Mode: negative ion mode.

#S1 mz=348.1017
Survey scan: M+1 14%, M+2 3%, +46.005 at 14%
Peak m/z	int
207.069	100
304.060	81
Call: Ion formula probably C16H18N3O4S-. This scan alone may not settle the call. Eluted at 18.7 min. CE 35.

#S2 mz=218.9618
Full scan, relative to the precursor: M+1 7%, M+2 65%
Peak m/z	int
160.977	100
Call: Ion formula probably C8H5Cl2O3-. Some main peaks are unassigned, so the spectrum may be mixed. Eluted at 18.7 min. CE 35.

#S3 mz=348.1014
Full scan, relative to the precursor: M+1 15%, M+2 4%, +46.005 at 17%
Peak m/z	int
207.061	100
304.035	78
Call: Tentatively Ampicillin, CC1(C)SC2C(NC(=O)C(N)c3ccccc3)C(=O)N2C1C(=O)O or a related isomer (C16H19N3O4S, [M-H]-). This scan alone may not settle the call. Eluted at 18.7 min. CE 35.
Structure candidates for C16H19N3O4S [M-H]-, most likely first: Ampicillin, CC1(C)SC2C(NC(=O)C(N)c3ccccc3)C(=O)N2C1C(=O)O, p=0.56 | CC1(C)SC2CN(NC(=O)Cc3ccccc3)C(=O)N2C1C(=O)O, p=0.06 | Penicillin T, CC1(C)SC2C(NC(=O)Cc3ccc(N)cc3)C(=O)N2C1C(=O)O, p=0.06 | cephradine, CC1=C(C(=O)O)N2C(=O)C(NC(=O)C(N)C3=CCC=CC3)C2SC1, p=0.04 | not listed, p=0.28
Annotated peaks: 207.061 C10H11N2OS- (C6H7NO3 lost)

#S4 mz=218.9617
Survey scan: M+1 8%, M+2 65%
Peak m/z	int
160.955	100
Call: Composition C8H5Cl2O3-; not identified further. Some main peaks are unassigned, so the spectrum may be mixed. Eluted at 18.7 min. CE 35.

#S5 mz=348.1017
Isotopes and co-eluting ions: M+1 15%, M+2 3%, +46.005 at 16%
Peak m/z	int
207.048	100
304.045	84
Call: Tentatively Ampicillin, CC1(C)SC2C(NC(=O)C(N)c3ccccc3)C(=O)N2C1C(=O)O or a related isomer (C16H19N3O4S, [M-H]-). This scan alone may not settle the call. Eluted at 18.7 min. CE 35.
Structure candidates for C16H19N3O4S [M-H]-, most likely first: Ampicillin, CC1(C)SC2C(NC(=O)C(N)c3ccccc3)C(=O)N2C1C(=O)O, p=0.56 | CC1(C)SC2CN(NC(=O)Cc3ccccc3)C(=O)N2C1C(=O)O, p=0.06 | Penicillin T, CC1(C)SC2C(NC(=O)Cc3ccc(N)cc3)C(=O)N2C1C(=O)O, p=0.06 | cephradine, CC1=C(C(=O)O)N2C(=O)C(NC(=O)C(N)C3=CCC=CC3)C2SC1, p=0.04 | not listed, p=0.28
Annotated peaks: 207.048 C11H11O2S- (C5H7N3O2 lost)

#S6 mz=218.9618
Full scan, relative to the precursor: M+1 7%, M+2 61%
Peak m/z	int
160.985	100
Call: Ion formula probably C8H5Cl2O3-. This scan alone may not settle the call. Some main peaks are unassigned, so the spectrum may be mixed. Eluted at 18.7 min. CE 35.

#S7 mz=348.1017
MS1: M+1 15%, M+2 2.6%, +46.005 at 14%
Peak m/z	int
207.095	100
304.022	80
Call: Tentatively Ampicillin, CC1(C)SC2C(NC(=O)C(N)c3ccccc3)C(=O)N2C1C(=O)O or a related isomer (C16H19N3O4S, [M-H]-). This scan alone may not settle the call. Eluted at 18.8 min. CE 35.
Structure candidates for C16H19N3O4S [M-H]-, most likely first: Ampicillin, CC1(C)SC2C(NC(=O)C(N)c3ccccc3)C(=O)N2C1C(=O)O, p=0.56 | CC1(C)SC2CN(NC(=O)Cc3ccccc3)C(=O)N2C1C(=O)O, p=0.06 | Penicillin T, CC1(C)SC2C(NC(=O)Cc3ccc(N)cc3)C(=O)N2C1C(=O)O, p=0.06 | cephradine, CC1=C(C(=O)O)N2C(=O)C(NC(=O)C(N)C3=CCC=CC3)C2SC1, p=0.04 | not listed, p=0.28
Annotated peaks: 207.095 C11H15N2S- (C5H3NO4 lost)

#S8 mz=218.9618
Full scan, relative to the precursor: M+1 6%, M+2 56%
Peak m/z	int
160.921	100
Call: Composition C8H5Cl2O3-; not identified further. This scan alone may not settle the call. Some main peaks are unassigned, so the spectrum may be mixed. Eluted at 18.8 min. CE 35.

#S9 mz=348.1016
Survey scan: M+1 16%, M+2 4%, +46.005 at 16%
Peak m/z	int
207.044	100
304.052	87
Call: Tentatively Ampicillin, CC1(C)SC2C(NC(=O)C(N)c3ccccc3)C(=O)N2C1C(=O)O or a related isomer (C16H19N3O4S, [M-H]-). This scan alone may not settle the call. Eluted at 18.8 min. CE 35.
Structure candidates for C16H19N3O4S [M-H]-, most likely first: Ampicillin, CC1(C)SC2C(NC(=O)C(N)c3ccccc3)C(=O)N2C1C(=O)O, p=0.56 | CC1(C)SC2CN(NC(=O)Cc3ccccc3)C(=O)N2C1C(=O)O, p=0.06 | Penicillin T, CC1(C)SC2C(NC(=O)Cc3ccc(N)cc3)C(=O)N2C1C(=O)O, p=0.06 | cephradine, CC1=C(C(=O)O)N2C(=O)C(NC(=O)C(N)C3=CCC=CC3)C2SC1, p=0.04 | not listed, p=0.28

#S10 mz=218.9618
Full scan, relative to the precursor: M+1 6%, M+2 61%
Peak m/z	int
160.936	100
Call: Ion formula probably C8H5Cl2O3-. Some main peaks are unassigned, so the spectrum may be mixed. Eluted at 18.8 min. CE 35.

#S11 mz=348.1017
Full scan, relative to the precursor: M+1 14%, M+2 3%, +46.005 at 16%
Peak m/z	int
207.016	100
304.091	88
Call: Tentatively Ampicillin, CC1(C)SC2C(NC(=O)C(N)c3ccccc3)C(=O)N2C1C(=O)O or a related isomer (C16H19N3O4S, [M-H]-). This scan alone may not settle the call. Eluted at 18.8 min. CE 35.
Structure candidates for C16H19N3O4S [M-H]-, most likely first: Ampicillin, CC1(C)SC2C(NC(=O)C(N)c3ccccc3)C(=O)N2C1C(=O)O, p=0.56 | CC1(C)SC2CN(NC(=O)Cc3ccccc3)C(=O)N2C1C(=O)O, p=0.06 | Penicillin T, CC1(C)SC2C(NC(=O)Cc3ccc(N)cc3)C(=O)N2C1C(=O)O, p=0.06 | cephradine, CC1=C(C(=O)O)N2C(=O)C(NC(=O)C(N)C3=CCC=CC3)C2SC1, p=0.04 | not listed, p=0.28

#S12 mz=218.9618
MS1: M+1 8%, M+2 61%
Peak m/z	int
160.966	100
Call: Composition C8H5Cl2O3-; not identified further. This scan alone may not settle the call. Some main peaks are unassigned, so the spectrum may be mixed. Eluted at 18.8 min. CE 35.

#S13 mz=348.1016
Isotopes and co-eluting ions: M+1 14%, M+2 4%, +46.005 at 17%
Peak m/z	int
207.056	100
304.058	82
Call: Tentatively Ampicillin, CC1(C)SC2C(NC(=O)C(N)c3ccccc3)C(=O)N2C1C(=O)O or a related isomer (C16H19N3O4S, [M-H]-). This scan alone may not settle the call. Eluted at 18.9 min. CE 35.
Structure candidates for C16H19N3O4S [M-H]-, most likely first: Ampicillin, CC1(C)SC2C(NC(=O)C(N)c3ccccc3)C(=O)N2C1C(=O)O, p=0.56 | CC1(C)SC2CN(NC(=O)Cc3ccccc3)C(=O)N2C1C(=O)O, p=0.06 | Penicillin T, CC1(C)SC2C(NC(=O)Cc3ccc(N)cc3)C(=O)N2C1C(=O)O, p=0.06 | cephradine, CC1=C(C(=O)O)N2C(=O)C(NC(=O)C(N)C3=CCC=CC3)C2SC1, p=0.04 | not listed, p=0.28
Annotated peaks: 207.056 C13H7N2O- (C3H11NO3S lost)

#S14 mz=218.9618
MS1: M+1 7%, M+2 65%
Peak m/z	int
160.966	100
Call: Ion formula probably C8H5Cl2O3-. Some main peaks are unassigned, so the spectrum may be mixed. Eluted at 18.9 min. CE 35.

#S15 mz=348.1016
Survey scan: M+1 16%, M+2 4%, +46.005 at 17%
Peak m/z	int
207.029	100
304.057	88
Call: Tentatively Ampicillin, CC1(C)SC2C(NC(=O)C(N)c3ccccc3)C(=O)N2C1C(=O)O or a related isomer (C16H19N3O4S, [M-H]-). This scan alone may not settle the call. Eluted at 18.9 min. CE 35.
Structure candidates for C16H19N3O4S [M-H]-, most likely first: Ampicillin, CC1(C)SC2C(NC(=O)C(N)c3ccccc3)C(=O)N2C1C(=O)O, p=0.56 | CC1(C)SC2CN(NC(=O)Cc3ccccc3)C(=O)N2C1C(=O)O, p=0.06 | Penicillin T, CC1(C)SC2C(NC(=O)Cc3ccc(N)cc3)C(=O)N2C1C(=O)O, p=0.06 | cephradine, CC1=C(C(=O)O)N2C(=O)C(NC(=O)C(N)C3=CCC=CC3)C2SC1, p=0.04 | not listed, p=0.28

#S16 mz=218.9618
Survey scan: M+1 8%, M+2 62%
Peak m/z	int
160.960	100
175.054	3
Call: Composition C8H5Cl2O3-; not identified further. Some main peaks are unassigned, so the spectrum may be mixed. Eluted at 18.9 min. CE 35.

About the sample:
Listed for the study as a whole: Jatropha curcas, blank sample
MS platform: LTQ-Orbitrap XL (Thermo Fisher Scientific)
Sample metadata: isolate: KDRI2022_SE15_JC0003; dev stage: stage 3; tissue: fruit
Study: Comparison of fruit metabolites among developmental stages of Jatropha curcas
